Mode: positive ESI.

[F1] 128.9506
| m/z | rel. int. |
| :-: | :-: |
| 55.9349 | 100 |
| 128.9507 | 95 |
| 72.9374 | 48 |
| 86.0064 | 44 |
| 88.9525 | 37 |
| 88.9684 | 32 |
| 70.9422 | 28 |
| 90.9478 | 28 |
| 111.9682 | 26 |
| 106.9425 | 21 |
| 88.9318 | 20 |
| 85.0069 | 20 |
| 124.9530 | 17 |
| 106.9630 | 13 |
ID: Likely inorganic or metal-containing ion. Confidence 0.80. RT 6.5 min.

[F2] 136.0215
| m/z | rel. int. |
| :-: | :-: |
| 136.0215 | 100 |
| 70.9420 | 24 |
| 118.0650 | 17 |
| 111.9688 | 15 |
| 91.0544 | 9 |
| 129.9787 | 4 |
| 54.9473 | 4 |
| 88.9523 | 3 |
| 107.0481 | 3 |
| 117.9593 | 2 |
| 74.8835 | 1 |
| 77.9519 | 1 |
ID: Likely inorganic or metal-containing ion. Confidence 0.80. RT 6.5 min.

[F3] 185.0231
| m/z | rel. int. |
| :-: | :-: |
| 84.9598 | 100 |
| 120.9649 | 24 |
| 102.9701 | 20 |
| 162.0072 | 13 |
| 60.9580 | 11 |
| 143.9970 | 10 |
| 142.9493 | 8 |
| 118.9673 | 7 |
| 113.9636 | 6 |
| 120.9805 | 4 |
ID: Likely inorganic or metal-containing ion. Confidence 0.80. RT 6.5 min.

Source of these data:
Acquired on: Q Exactive
Run type: blank
Project: Fecal characterization test dataset
